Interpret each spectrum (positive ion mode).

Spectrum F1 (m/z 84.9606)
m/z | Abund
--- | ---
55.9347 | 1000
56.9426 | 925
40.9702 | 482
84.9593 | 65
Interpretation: Likely inorganic or metal-containing ion.

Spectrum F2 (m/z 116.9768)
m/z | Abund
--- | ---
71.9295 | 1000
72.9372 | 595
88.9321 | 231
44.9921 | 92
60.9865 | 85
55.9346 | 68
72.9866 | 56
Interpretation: Likely inorganic or metal-containing ion.

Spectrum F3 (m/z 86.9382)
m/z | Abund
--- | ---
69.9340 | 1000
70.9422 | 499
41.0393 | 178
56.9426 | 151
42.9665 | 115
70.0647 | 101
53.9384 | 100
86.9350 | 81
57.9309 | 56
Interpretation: Unknown.

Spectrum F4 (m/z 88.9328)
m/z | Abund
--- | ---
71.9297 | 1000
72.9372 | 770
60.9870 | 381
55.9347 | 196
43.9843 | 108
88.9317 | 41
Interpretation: Likely inorganic or metal-containing ion.

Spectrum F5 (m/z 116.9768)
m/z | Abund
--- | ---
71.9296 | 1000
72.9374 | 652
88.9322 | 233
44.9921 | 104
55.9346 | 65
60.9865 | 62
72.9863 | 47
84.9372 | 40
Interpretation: Likely inorganic or metal-containing ion.

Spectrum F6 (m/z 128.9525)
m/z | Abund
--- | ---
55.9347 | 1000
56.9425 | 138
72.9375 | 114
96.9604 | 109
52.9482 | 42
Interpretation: Likely inorganic or metal-containing ion.

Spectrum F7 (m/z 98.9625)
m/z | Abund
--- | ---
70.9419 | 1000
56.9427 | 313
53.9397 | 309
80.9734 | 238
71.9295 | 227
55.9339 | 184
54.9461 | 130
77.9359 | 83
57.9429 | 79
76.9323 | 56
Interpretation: Likely inorganic or metal-containing ion.

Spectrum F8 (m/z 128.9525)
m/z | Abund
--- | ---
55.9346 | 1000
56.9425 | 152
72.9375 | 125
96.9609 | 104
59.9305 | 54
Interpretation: Likely inorganic or metal-containing ion.

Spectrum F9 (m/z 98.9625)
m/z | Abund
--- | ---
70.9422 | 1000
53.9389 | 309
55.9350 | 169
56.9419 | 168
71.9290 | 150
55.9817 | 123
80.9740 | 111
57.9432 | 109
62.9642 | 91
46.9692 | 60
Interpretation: Likely inorganic or metal-containing ion.

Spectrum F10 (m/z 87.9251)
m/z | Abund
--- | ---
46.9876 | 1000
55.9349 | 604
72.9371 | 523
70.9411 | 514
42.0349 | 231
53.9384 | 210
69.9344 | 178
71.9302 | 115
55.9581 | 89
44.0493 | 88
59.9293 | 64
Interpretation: Likely inorganic or metal-containing ion.

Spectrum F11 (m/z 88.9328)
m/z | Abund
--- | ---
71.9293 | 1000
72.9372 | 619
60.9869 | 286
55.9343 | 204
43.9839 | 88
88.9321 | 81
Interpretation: Likely inorganic or metal-containing ion.

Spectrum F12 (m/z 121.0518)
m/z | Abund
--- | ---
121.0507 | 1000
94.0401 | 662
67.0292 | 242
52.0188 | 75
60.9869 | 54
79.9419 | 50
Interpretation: Neutral losses: HCN to 94.0401. Fragments: 94.0401 C4H4N3+, 67.0292 C3H3N2+, 52.0188 C3H2N+. Likely Purine, c1ncc2nc[nH]c2n1 (C5H4N4, [M+H]+). Likely class: Diazines.
Structure candidates for C5H4N4 [M+H]+, most likely first: 0.80 Purine, c1ncc2nc[nH]c2n1 | 0.04 4-aminopyrimidine-5-carbonitrile, N#Cc1cncnc1N | 0.03 1H-pyrrolo[2,3-d]imidazol-5-imine, N=C1C=c2[nH]cnc2=N1 | 0.13 other

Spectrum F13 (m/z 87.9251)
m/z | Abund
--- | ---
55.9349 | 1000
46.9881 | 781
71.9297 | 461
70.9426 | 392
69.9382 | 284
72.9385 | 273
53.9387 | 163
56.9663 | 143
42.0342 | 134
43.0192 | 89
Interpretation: Likely inorganic or metal-containing ion.

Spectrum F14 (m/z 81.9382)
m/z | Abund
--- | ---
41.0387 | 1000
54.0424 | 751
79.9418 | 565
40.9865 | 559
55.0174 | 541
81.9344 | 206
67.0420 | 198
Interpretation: No annotation.

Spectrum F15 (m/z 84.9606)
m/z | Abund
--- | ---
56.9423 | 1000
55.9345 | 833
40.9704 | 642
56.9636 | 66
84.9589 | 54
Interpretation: Likely inorganic or metal-containing ion.

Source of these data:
Organism: Homo sapiens
Instrument: 6545 Q-TOF LC/MS
This injection: dose: 25 uL injection
Data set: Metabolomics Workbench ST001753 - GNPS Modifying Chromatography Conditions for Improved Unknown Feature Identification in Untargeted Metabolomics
Tags: GNPS
